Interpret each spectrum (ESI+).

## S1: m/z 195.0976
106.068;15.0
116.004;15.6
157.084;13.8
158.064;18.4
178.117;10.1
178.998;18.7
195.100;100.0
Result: Tentative composition C9H16NaO3+. This scan alone may not settle the call. Retention time: 1.7 min.

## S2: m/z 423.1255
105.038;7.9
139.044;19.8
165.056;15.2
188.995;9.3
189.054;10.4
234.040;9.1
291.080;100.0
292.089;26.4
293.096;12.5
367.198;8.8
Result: Tentative composition C20H23O10+. Some main peaks are unassigned, so the spectrum may be mixed. Retention time: 1.7 min.

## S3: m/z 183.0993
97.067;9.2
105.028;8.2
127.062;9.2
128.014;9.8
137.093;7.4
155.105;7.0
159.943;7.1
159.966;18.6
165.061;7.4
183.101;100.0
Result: Tentative composition C10H15O3+. This scan alone may not settle the call. Retention time: 1.8 min.

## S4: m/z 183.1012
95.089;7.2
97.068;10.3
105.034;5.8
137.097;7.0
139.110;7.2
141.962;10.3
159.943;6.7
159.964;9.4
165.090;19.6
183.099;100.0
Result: Mass differences fit H2O to 165.090, CH2O2 to 137.097. Retention time: 1.9 min.

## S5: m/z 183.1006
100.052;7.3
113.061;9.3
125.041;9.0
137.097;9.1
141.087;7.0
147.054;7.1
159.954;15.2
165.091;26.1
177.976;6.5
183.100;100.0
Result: Tentative composition C10H15O3+. Retention time: 1.9 min.

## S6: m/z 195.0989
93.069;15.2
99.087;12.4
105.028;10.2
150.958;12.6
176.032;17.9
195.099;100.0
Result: Tentative composition C9H16NaO3+. This scan alone may not settle the call. Retention time: 1.9 min.

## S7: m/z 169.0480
81.057;16.7
125.062;36.2 "C7H9O2+ loss of CO2"
137.023;17.0 "C7H5O3+ loss of CH4O"
141.049;18.9
151.070;13.3
169.049;100.0 "C8H9O4+ precursor"
Result: Likely formula C8H8O4 ([M+H]+, ion C8H9O4+). This scan alone may not settle the call. Retention time: 1.9 min.
Candidates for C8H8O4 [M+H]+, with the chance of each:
- 0.19 2,6-Dimethoxyquinone, COC1=CC(=O)C=C(OC)C1=O
- 0.08 3,6-dimethoxycyclohexa-3,5-diene-1,2-dione, COC1=CC=C(OC)C(=O)C1=O
- 0.06 4,5-dimethoxycyclohexa-3,5-diene-1,2-dione, COC1=CC(=O)C(=O)C=C1OC
- 0.67 something else

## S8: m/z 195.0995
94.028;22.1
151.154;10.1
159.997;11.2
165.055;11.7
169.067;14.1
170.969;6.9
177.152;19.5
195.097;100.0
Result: Tentative composition C9H16NaO3+. This scan alone may not settle the call. Retention time: 1.9 min.

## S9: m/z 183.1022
97.048;6.8
99.042;9.8
125.056;6.6
137.096;18.4 "C9H13O+ loss of CH2O2"
150.100;6.1
159.967;11.1
165.053;6.9
165.092;46.5 "C10H13O2+ loss of H2O"
177.976;6.8
183.102;100.0 "C10H15O3+ precursor"
Result: Likely formula C10H14O3 ([M+H]+, ion C10H15O3+). Retention time: 1.9 min.
Candidates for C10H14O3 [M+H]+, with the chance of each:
- 0.14 2-(1-hydroxypropylidene)-5-methylcyclohexane-1,3-dione, CCC(O)=C1C(=O)CC(C)CC1=O
- 0.86 something else

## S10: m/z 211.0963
89.053;8.4
93.071;11.7 "C7H9+ loss of C4H6O4"
104.933;9.9
105.015;13.8
105.033;52.8 "C7H5O+ benzoyl"
123.045;9.3 "C7H7O2+ (piece *OC(=O)c1ccccc1)"
149.061;100.0 "C9H9O2+ (piece *CCOC(=O)c1ccccc1)"
149.098;8.9
150.066;14.0
211.099;34.9
Result: Likely 2-(2-Hydroxyethoxy)ethyl benzoate, O=C(OCCOCCO)c1ccccc1 (C11H14O4, [M+H]+). Retention time: 2.0 min.
Candidates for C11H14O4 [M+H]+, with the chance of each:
- 0.72 2-(2-Hydroxyethoxy)ethyl benzoate, O=C(OCCOCCO)c1ccccc1
- 0.28 something else

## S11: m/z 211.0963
105.032;66.5 "C7H5O+ benzoyl"
149.060;100.0 "C9H9O2+ (piece *CCOC(=O)c1ccccc1)"
149.113;15.4
150.056;9.9
178.053;17.7
187.960;8.7
193.118;10.3
211.092;20.0
Result: Likely 2-(2-Hydroxyethoxy)ethyl benzoate, O=C(OCCOCCO)c1ccccc1 (C11H14O4, [M+H]+). Likely class: Benzene and substituted derivatives. Retention time: 2.0 min.
Candidates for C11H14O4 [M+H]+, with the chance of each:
- 0.80 2-(2-Hydroxyethoxy)ethyl benzoate, O=C(OCCOCCO)c1ccccc1
- 0.20 something else

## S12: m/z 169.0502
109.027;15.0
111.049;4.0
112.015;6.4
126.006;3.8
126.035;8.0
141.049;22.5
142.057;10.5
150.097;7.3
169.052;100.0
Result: Composition C8H9O4+; not identified further. This scan alone may not settle the call. Retention time: 2.0 min.

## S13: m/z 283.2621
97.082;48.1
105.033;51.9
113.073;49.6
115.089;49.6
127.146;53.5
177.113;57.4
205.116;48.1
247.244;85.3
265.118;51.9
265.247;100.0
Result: Tentative composition C18H35O2+. Retention time: 2.1 min.

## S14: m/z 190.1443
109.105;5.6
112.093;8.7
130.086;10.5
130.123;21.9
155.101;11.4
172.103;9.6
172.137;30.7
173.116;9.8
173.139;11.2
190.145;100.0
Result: Tentative composition C9H20NO3+. Retention time: 2.1 min.

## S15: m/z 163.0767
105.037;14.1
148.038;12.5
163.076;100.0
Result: Tentative composition C10H11O2+. This scan alone may not settle the call. Retention time: 2.1 min.

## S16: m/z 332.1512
105.004;4.3
105.032;13.2
149.059;100.0 "C9H9O2+ (piece *CCOC(=O)c1ccccc1)"
150.067;19.0
162.068;5.5
169.053;8.8
217.042;4.4
311.184;5.3
315.090;6.6
316.094;6.3
Result: Likely Diethylene glycol dibenzoate, O=C(OCCOCCOC(=O)c1ccccc1)c1ccccc1 (C18H18O5, [M+NH4]+). This scan alone may not settle the call. Retention time: 2.1 min.
Candidates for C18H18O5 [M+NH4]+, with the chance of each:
- 0.72 Diethylene glycol dibenzoate, O=C(OCCOCCOC(=O)c1ccccc1)c1ccccc1
- 0.28 something else

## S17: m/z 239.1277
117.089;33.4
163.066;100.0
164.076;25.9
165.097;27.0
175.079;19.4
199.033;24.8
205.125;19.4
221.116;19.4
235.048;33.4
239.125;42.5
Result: Tentative composition C13H19O4+. This scan alone may not settle the call. Some main peaks are unassigned, so the spectrum may be mixed. Retention time: 2.1 min.

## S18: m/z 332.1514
105.033;2.6
149.008;3.4
149.061;100.0 "C9H9O2+ loss of C9H13NO3"
150.063;12.9
167.073;14.1
233.101;3.6
235.048;2.6
263.069;3.6
316.118;2.5
330.194;5.6
Result: Likely formula C18H18O5 ([M+NH4]+, ion C18H22NO5+). Retention time: 2.1 min.
Candidates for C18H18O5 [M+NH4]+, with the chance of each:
- 0.38 Diethylene glycol dibenzoate, O=C(OCCOCCOC(=O)c1ccccc1)c1ccccc1
- 0.62 something else

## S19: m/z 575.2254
149.058;8.4
243.103;5.8 "C15H15O3+"
261.110;17.5
262.111;5.4
265.138;6.3
337.102;65.9 "C18H18NaO5+"
338.113;15.9
365.074;9.8
365.138;100.0
366.137;15.0
Result: Likely formula C31H36O9 ([M+Na]+, ion C31H36NaO9+). Retention time: 2.1 min.

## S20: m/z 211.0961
105.009;5.0
105.034;27.7 "C7H5O+ benzoyl"
106.036;5.5
109.105;5.3
149.011;5.6
149.061;100.0 "C9H9O2+ (piece *CCOC(=O)c1ccccc1)"
150.064;13.1
155.078;10.6
165.132;5.8
193.136;6.9
Result: Likely 2-(2-Hydroxyethoxy)ethyl benzoate, O=C(OCCOCCO)c1ccccc1 (C11H14O4, [M+H]+). This scan alone may not settle the call. Retention time: 2.1 min.
Candidates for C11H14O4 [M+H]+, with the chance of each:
- 0.76 2-(2-Hydroxyethoxy)ethyl benzoate, O=C(OCCOCCO)c1ccccc1
- 0.24 something else

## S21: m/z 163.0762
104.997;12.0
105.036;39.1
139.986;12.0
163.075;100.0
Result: Composition C10H11O2+; not identified further. This scan alone may not settle the call. Retention time: 2.1 min.

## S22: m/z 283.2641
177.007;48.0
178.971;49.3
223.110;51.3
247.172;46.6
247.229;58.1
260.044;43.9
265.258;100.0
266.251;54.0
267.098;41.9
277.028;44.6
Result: Tentative composition C18H35O2+. This scan alone may not settle the call. Retention time: 2.1 min.

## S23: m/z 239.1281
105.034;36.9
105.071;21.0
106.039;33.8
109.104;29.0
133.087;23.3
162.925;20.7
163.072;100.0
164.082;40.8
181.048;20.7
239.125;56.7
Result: Composition C13H19O4+; not identified further. This scan alone may not settle the call. Retention time: 2.1 min.

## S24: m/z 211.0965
105.035;28.5 "C7H5O+ benzoyl"
107.038;4.5
140.025;4.9
149.060;100.0 "C9H9O2+ (piece *CCOC(=O)c1ccccc1)"
150.054;10.2
162.010;4.5
167.067;5.0
175.151;5.4
192.143;4.7
211.095;26.6 "C11H15O4+ precursor"
Result: Likely 2-(2-Hydroxyethoxy)ethyl benzoate, O=C(OCCOCCO)c1ccccc1 (C11H14O4, [M+H]+). Likely class: Benzene and substituted derivatives. This scan alone may not settle the call. Retention time: 2.2 min.
Candidates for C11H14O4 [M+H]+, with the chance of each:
- 0.77 2-(2-Hydroxyethoxy)ethyl benzoate, O=C(OCCOCCO)c1ccccc1
- 0.23 something else

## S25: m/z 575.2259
233.081;12.6
234.081;6.4
261.079;6.0
261.111;41.6
262.111;10.7
337.101;77.1 "C18H18NaO5+"
338.102;17.5
365.139;100.0
366.128;17.4
367.136;7.7
Result: Likely formula C31H36O9 ([M+Na]+, ion C31H36NaO9+). This scan alone may not settle the call. Retention time: 2.2 min.

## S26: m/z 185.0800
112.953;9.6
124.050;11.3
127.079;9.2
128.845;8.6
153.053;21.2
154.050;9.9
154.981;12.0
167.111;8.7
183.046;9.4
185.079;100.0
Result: Composition C9H13O4+; not identified further. This scan alone may not settle the call. Retention time: 2.2 min.

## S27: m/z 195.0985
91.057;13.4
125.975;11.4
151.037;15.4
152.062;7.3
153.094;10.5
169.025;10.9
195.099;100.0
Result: Tentative composition C9H16NaO3+. This ion alone may not settle the call. Retention time: 2.2 min.

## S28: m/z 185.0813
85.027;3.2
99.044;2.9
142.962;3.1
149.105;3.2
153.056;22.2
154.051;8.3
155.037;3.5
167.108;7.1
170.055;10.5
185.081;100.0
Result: Composition C9H13O4+; not identified further. This scan alone may not settle the call. Retention time: 2.2 min.

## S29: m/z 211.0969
105.002;6.1
105.034;69.1 "C7H5O+ benzoyl"
149.032;10.2
149.060;100.0 "C9H9O2+ (piece *CCOC(=O)c1ccccc1)"
150.055;17.0
150.073;6.1
193.061;6.1
193.083;6.5
193.136;16.9
203.102;7.1
Result: Likely 2-(2-Hydroxyethoxy)ethyl benzoate, O=C(OCCOCCO)c1ccccc1 (C11H14O4, [M+H]+). This scan alone may not settle the call. Retention time: 2.2 min.
Candidates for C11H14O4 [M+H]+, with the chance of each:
- 0.77 2-(2-Hydroxyethoxy)ethyl benzoate, O=C(OCCOCCO)c1ccccc1
- 0.23 something else

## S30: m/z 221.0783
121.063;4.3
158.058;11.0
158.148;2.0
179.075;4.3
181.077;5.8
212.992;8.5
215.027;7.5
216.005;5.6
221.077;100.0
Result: Tentative composition C10H14NaO4+. This ion alone may not settle the call. Retention time: 2.2 min.

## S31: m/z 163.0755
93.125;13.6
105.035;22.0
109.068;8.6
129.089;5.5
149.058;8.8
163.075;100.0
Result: Composition C10H11O2+; not identified further. This scan alone may not settle the call. Retention time: 2.2 min.

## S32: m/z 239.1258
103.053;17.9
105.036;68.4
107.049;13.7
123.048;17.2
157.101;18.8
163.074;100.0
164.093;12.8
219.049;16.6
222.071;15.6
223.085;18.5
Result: Composition C13H19O4+; not identified further. This scan alone may not settle the call. Retention time: 2.2 min.

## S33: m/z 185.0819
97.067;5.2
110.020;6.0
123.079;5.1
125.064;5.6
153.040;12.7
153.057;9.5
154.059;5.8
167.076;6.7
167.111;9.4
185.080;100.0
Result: Composition C9H13O4+; not identified further. This scan alone may not settle the call. Retention time: 2.2 min.

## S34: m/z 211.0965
105.035;36.4 "C7H5O+ loss of C4H10O3"
106.020;9.7
149.061;100.0 "C9H9O2+ loss of C2H6O2"
151.068;10.0
163.076;7.6 "C10H11O2+ loss of CH4O2"
167.074;7.0
169.086;7.0 "C9H13O3+ loss of C2H2O"
169.129;7.8
193.131;12.8
195.112;5.3
Result: Likely formula C11H14O4 ([M+H]+, ion C11H15O4+). Retention time: 2.2 min.
Candidates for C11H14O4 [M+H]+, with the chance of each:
- 0.46 2-(2-Hydroxyethoxy)ethyl benzoate, O=C(OCCOCCO)c1ccccc1
- 0.54 something else

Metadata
Organism or sample type: Homo sapiens
Mass spectrometer: maXis
Sample: clinical group: deceased; extract: 80% methanol; method: reverse phase C18, positive ESI, maXis II; material: skin swab; treatment: decomposition of donor body outdoors
Study: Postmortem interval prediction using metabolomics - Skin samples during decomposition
